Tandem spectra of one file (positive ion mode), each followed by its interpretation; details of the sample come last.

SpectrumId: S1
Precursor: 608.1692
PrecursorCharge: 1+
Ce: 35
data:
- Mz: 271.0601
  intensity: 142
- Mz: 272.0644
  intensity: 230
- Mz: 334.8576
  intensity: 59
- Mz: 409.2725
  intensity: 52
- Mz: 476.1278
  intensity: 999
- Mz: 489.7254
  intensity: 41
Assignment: Ion formula C28H31O15+; adduct and structure open. The selected precursor is its M+1 isotope peak. Retention 3149 s.

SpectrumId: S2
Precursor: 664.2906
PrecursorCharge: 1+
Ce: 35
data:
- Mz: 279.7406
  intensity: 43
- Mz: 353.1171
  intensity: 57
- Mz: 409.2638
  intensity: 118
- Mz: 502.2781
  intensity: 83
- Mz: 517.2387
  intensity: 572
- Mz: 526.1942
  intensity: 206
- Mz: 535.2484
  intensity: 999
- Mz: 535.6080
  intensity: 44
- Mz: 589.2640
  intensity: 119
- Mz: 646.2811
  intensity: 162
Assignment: Losses from the precursor: H2O to 646.2811, C5H7NO3 to 535.2484. Retention 3250 s.

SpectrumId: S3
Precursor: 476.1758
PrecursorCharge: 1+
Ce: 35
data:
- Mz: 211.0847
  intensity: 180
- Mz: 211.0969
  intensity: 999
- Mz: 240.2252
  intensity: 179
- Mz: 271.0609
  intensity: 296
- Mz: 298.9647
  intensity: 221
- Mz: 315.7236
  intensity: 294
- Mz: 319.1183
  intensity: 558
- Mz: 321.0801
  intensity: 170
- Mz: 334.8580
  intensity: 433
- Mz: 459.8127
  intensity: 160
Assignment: Ion formula probably C20H30NO12+. Some main peaks are unassigned, so the spectrum may be mixed. Retention 3131 s.

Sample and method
Listed for the study as a whole: Petroselinum crispum, blank sample
Instrument: LTQ-FT (Thermo Fisher Scientific)
This injection: organism: Petroselinum crispum; tissue: shoot; cultivar: Paramount; treatment: greenhouse grown
Dataset: LC-MS analysis of parsley
